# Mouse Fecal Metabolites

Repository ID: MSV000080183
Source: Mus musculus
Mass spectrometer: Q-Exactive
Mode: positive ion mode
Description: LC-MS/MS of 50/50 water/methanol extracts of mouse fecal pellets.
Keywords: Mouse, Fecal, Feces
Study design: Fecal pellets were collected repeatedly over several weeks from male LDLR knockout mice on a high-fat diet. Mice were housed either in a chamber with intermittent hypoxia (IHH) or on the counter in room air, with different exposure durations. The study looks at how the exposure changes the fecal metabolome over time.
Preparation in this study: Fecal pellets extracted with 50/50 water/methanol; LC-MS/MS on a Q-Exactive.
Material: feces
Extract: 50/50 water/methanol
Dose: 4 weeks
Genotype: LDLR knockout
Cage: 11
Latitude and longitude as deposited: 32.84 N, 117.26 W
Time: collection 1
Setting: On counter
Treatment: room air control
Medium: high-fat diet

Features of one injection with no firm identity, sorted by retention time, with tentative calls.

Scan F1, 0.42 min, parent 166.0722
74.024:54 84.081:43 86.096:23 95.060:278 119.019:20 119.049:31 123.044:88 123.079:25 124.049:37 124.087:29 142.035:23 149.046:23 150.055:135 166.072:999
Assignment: Ion C6H8N5O+, likely [M+H]+ of C6H7N5O; structure open.
Peak formulas, by exact mass: 95.060 C5H7N2+ (CHN3O lost); 149.046 C6H5N4O+ (NH3 lost); 166.072 C6H8N5O+ (precursor)

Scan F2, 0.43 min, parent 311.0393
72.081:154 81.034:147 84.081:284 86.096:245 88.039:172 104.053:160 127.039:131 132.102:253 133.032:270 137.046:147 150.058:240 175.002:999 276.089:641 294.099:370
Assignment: Low-mass fragments fit 88.039 C3H6NO2+, 86.096 C5H12N+, 84.081 C5H10N+, 72.081 C4H10N+.

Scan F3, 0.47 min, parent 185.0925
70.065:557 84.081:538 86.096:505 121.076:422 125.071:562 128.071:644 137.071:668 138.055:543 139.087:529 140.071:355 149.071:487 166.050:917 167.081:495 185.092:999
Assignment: Best ion formula, uncertain: C8H13N2O3+.
Peak formulas, by exact mass: 70.065 C4H8N+; 84.081 C5H10N+; 86.096 C5H12N+ (C3HNO3 lost); 121.076 C7H9N2+ (CH2O2 + H2O lost); 125.071 C6H9N2O+ (C2H4O2 lost); 128.071 C6H10NO2+ (C2H3NO lost); 137.071 C7H9N2O+ (CH4O2 lost); 138.055 C7H8NO2+ (CH5NO lost); 139.087 C7H11N2O+ (CH2O2 lost); 140.071 C7H10NO2+ (CH3NO lost); 149.071 C8H9N2O+ (2 H2O lost); 167.081 C8H11N2O2+ (H2O lost); 185.092 C8H13N2O3+ (precursor)

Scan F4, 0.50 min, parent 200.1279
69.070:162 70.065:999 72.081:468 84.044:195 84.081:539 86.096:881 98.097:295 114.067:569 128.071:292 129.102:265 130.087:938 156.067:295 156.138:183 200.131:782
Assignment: Ranked ion formulas (unconfirmed): C10H18NO3+ (score 0.35, explains 84%). Precursor loses CO2 to 156.138. Low-mass fragments fit 98.097 C6H12N+, 86.096 C5H12N+, 84.081 C5H10N+, 84.044 C4H6NO+, 72.081 C4H10N+, 70.065 C4H8N+, 69.070 C5H9+.

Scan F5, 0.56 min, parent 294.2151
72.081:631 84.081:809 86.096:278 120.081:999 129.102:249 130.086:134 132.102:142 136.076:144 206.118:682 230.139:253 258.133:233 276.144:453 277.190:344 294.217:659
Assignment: Ion C16H28N3O2+, likely [M+H]+ of C16H27N3O2; structure open.
Peak formulas, by exact mass: 72.081 C4H10N+; 84.081 C5H10N+; 86.096 C5H12N+; 120.081 C8H10N+; 129.102 C6H13N2O+; 130.086 C6H12NO2+; 132.102 C6H14NO2+; 136.076 C8H10NO+; 206.118 C12H16NO2+ (C4H12N2 lost); 277.190 C16H25N2O2+ (NH3 lost); 294.217 C16H28N3O2+ (precursor)
Candidates for C16H27N3O2 [M+H]+, with the chance of each: NCCCCNCCCNC(=O)CCc1ccc(O)cc1 (in silico) (6%); NCCCCNCCCNC(=O)CCc1ccccc1O (in silico) (5%); other (89%)

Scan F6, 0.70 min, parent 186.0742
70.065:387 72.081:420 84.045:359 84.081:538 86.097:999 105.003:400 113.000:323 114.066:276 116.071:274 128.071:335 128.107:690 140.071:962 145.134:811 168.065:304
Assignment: Ion C8H12NO4+, likely [M+H]+ of C8H11NO4; structure open.
Peak formulas, by exact mass: 70.065 C4H8N+; 72.081 C4H10N+; 84.045 C4H6NO+; 84.081 C5H10N+; 86.097 C5H12N+ (C3O4 lost); 116.071 C5H10NO2+ (C3H2O2 lost); 128.071 C6H10NO2+ (C2H2O2 lost); 140.071 C7H10NO2+ (CH2O2 lost); 168.065 C8H10NO3+ (H2O lost)

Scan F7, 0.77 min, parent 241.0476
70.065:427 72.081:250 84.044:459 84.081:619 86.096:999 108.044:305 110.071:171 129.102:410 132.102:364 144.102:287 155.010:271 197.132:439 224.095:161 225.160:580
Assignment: Low-mass fragments fit 86.096 C5H12N+, 84.081 C5H10N+, 84.044 C4H6NO+, 72.081 C4H10N+, 70.065 C4H8N+.

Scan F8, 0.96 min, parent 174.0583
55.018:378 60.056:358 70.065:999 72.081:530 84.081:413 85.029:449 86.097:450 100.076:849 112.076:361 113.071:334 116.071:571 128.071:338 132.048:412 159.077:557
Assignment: Best ion formula, uncertain: C7H12NO2S+. This ion alone may not settle the call.
Peak formulas, by exact mass: 55.018 C3H3O+; 70.065 C4H8N+; 72.081 C4H10N+; 84.081 C5H10N+ (C2H2O2S lost); 85.029 C4H5O2+ (C3H7NS lost); 86.097 C5H12N+ (C2O2S lost); 100.076 C5H10NO+ (C2H2OS lost); 112.076 C6H10NO+ (CH2OS lost); 116.071 C5H10NO2+ (C2H2S lost); 128.071 C6H10NO2+ (CH2S lost); 132.048 C5H10NOS+ (C2H2O lost)

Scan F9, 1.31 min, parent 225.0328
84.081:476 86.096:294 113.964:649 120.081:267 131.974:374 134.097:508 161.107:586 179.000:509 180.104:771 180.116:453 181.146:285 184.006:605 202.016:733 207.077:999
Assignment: Likely iron adduct ion: FeC7H18O2Cl+.

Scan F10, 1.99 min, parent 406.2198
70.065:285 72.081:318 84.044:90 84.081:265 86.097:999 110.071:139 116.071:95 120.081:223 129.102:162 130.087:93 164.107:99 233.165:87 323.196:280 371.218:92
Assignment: Low-mass fragments fit 120.081 C8H10N+, 116.071 C5H10NO2+, 86.097 C5H12N+, 84.081 C5H10N+, 84.044 C4H6NO+, 72.081 C4H10N+, 70.065 C4H8N+.

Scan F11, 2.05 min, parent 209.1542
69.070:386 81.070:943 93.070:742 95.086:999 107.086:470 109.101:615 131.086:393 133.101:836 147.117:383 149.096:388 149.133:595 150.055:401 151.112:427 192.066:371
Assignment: Precursor loses C2H4O2 to 149.133. Low-mass fragments fit 149.133 C11H17+, 147.117 C11H15+, 133.101 C10H13+, 109.101 C8H13+, 107.086 C8H11+, 95.086 C7H11+, 93.070 C7H9+, 81.070 C6H9+, 69.070 C5H9+.

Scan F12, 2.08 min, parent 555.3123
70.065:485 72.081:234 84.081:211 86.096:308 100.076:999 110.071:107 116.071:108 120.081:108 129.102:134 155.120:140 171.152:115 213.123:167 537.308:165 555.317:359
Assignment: Low-mass fragments fit 120.081 C8H10N+, 116.071 C5H10NO2+, 86.096 C5H12N+, 84.081 C5H10N+, 72.081 C4H10N+, 70.065 C4H8N+.

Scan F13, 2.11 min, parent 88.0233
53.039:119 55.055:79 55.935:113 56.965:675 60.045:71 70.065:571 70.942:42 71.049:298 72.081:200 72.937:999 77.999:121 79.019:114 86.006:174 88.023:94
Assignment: Not annotated.

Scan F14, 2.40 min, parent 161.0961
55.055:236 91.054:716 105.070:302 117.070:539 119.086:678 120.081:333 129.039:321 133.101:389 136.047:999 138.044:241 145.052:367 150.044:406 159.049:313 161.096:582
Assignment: Precursor loses CO to 133.101, C2H2O to 119.086. Low-mass fragments fit 133.101 C10H13+, 120.081 C8H10N+, 119.086 C9H11+, 117.070 C9H9+, 105.070 C8H9+, 91.054 C7H7+, 55.055 C4H7+.

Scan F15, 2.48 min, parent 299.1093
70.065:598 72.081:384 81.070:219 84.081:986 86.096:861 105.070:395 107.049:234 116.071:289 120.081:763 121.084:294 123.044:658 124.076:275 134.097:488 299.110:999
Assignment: Low-mass fragments fit 134.097 C9H12N+, 120.081 C8H10N+, 116.071 C5H10NO2+, 105.070 C8H9+, 86.096 C5H12N+, 84.081 C5H10N+, 81.070 C6H9+, 72.081 C4H10N+, 70.065 C4H8N+.

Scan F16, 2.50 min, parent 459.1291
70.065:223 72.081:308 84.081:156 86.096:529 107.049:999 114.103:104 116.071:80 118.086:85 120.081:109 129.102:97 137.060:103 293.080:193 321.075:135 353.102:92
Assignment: Low-mass fragments fit 120.081 C8H10N+, 118.086 C5H12NO2+, 116.071 C5H10NO2+, 86.096 C5H12N+, 84.081 C5H10N+, 72.081 C4H10N+, 70.065 C4H8N+.

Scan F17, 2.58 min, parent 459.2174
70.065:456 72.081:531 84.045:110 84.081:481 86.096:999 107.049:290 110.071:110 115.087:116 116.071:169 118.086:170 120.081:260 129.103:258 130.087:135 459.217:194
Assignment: Ranked ion formulas (unconfirmed): C17H35N2O12+ (score 0.15, explains 89%). Low-mass fragments fit 120.081 C8H10N+, 118.086 C5H12NO2+, 116.071 C5H10NO2+, 115.087 C5H11N2O+, 86.096 C5H12N+, 84.081 C5H10N+, 84.045 C4H6NO+, 72.081 C4H10N+, 70.065 C4H8N+.

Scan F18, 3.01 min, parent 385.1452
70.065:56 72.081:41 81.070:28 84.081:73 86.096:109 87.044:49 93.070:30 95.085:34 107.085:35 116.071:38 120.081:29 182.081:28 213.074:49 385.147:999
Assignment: Ranked ion formulas (unconfirmed): C13H25N2O11+ (score 0.21, explains 92%). Low-mass fragments fit 120.081 C8H10N+, 116.071 C5H10NO2+, 95.085 C7H11+, 93.070 C7H9+, 87.044 C4H7O2+, 86.096 C5H12N+, 84.081 C5H10N+, 81.070 C6H9+, 72.081 C4H10N+, 70.065 C4H8N+.

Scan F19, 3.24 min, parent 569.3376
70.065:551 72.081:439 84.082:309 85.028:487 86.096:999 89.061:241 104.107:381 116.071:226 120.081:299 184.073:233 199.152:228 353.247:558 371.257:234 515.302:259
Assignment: Low-mass fragments fit 120.081 C8H10N+, 116.071 C5H10NO2+, 104.107 C5H14NO+, 89.061 C4H9O2+, 86.096 C5H12N+, 85.028 C4H5O2+, 84.082 C5H10N+, 72.081 C4H10N+, 70.065 C4H8N+.

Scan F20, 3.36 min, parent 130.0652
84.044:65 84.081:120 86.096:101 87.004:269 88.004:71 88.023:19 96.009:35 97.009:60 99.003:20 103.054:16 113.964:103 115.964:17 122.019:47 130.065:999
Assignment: Best ion formula, uncertain: C9H8N+. This spectrum alone may not be enough to confirm it.

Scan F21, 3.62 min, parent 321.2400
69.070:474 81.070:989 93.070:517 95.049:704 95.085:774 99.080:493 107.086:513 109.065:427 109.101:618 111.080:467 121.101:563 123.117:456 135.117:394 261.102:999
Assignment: Composition C20H33O3+; not identified further.
Peak formulas, by exact mass: 69.070 C5H9+; 81.070 C6H9+; 93.070 C7H9+; 95.049 C6H7O+; 95.085 C7H11+; 99.080 C6H11O+; 107.086 C8H11+; 109.065 C7H9O+; 109.101 C8H13+; 111.080 C7H11O+; 121.101 C9H13+; 123.117 C9H15+; 135.117 C10H15+

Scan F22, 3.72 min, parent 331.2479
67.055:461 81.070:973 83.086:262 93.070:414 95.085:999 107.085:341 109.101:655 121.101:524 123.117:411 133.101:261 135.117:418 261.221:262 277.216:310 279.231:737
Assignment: Ion C18H35O5+, likely [M+H]+ of C18H34O5; structure open.
Peak formulas, by exact mass: 67.055 C5H7+; 81.070 C6H9+; 83.086 C6H11+; 93.070 C7H9+; 95.085 C7H11+; 107.085 C8H11+; 109.101 C8H13+; 121.101 C9H13+; 123.117 C9H15+; 133.101 C10H13+; 135.117 C10H15+; 277.216 C18H29O2+ (3 H2O lost)

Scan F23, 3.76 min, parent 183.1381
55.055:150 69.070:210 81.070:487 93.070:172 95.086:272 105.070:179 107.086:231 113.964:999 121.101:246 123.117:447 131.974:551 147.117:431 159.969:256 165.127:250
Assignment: Composition C11H19O2+; not identified further.
Peak formulas, by exact mass: 55.055 C4H7+; 69.070 C5H9+; 81.070 C6H9+; 93.070 C7H9+ (C4H10O2 lost); 95.086 C7H11+ (C4H8O2 lost); 105.070 C8H9+ (C3H10O2 lost); 107.086 C8H11+ (C3H8O2 lost); 121.101 C9H13+ (C2H6O2 lost); 123.117 C9H15+ (C2H4O2 lost); 147.117 C11H15+ (2 H2O lost); 165.127 C11H17O+ (H2O lost)

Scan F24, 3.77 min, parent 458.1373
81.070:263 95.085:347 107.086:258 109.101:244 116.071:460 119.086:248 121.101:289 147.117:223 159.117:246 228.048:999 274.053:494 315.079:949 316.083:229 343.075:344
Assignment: Ranked ion formulas (unconfirmed): C22H24N3O6S+ (score 0.13, explains 100%). Low-mass fragments fit 159.117 C12H15+, 147.117 C11H15+, 121.101 C9H13+, 119.086 C9H11+, 116.071 C5H10NO2+, 109.101 C8H13+, 107.086 C8H11+, 95.085 C7H11+, 81.070 C6H9+.

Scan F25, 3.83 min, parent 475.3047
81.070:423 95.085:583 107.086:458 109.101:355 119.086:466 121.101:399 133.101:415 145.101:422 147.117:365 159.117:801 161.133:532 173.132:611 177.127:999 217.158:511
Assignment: Low-mass fragments fit 161.133 C12H17+, 147.117 C11H15+, 145.101 C11H13+, 133.101 C10H13+, 121.101 C9H13+, 119.086 C9H11+, 109.101 C8H13+, 107.086 C8H11+, 95.085 C7H11+, 81.070 C6H9+.

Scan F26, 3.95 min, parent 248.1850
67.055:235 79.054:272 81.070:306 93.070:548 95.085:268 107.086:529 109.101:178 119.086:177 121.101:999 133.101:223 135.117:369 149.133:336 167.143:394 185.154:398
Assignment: Ion C12H26NO4+, likely [M+NH4]+ of C12H22O4; structure open.
Peak formulas, by exact mass: 67.055 C5H7+; 79.054 C6H7+; 81.070 C6H9+; 93.070 C7H9+; 95.085 C7H11+; 107.086 C8H11+; 109.101 C8H13+; 119.086 C9H11+; 121.101 C9H13+; 133.101 C10H13+; 135.117 C10H15+; 149.133 C11H17+ (CH9NO4 lost); 167.143 C11H19O+ (CH7NO3 lost); 185.154 C11H21O2+ (CH5NO2 lost)

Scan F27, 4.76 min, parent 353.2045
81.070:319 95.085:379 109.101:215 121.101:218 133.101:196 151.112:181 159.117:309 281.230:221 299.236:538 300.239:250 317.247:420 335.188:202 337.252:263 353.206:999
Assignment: Low-mass fragments fit 159.117 C12H15+, 133.101 C10H13+, 121.101 C9H13+, 109.101 C8H13+, 95.085 C7H11+, 81.070 C6H9+.

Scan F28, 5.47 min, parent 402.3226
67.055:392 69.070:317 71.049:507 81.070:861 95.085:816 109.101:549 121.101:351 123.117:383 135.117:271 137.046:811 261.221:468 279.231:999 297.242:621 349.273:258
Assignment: Ranked ion formulas (unconfirmed): C22H44NO5+ (score 0.18, explains 80%). Low-mass fragments fit 135.117 C10H15+, 123.117 C9H15+, 121.101 C9H13+, 109.101 C8H13+, 95.085 C7H11+, 81.070 C6H9+, 69.070 C5H9+, 67.055 C5H7+.

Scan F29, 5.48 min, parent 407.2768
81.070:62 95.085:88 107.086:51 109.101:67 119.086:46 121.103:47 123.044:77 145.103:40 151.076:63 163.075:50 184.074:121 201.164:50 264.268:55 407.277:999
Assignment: Low-mass fragments fit 119.086 C9H11+, 109.101 C8H13+, 107.086 C8H11+, 95.085 C7H11+, 81.070 C6H9+.

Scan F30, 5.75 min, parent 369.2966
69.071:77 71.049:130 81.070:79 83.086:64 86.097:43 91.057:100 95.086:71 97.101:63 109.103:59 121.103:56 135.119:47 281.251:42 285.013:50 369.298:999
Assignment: Low-mass fragments fit 109.103 C8H13+, 97.101 C7H13+, 95.086 C7H11+, 86.097 C5H12N+, 83.086 C6H11+, 81.070 C6H9+, 69.071 C5H9+.
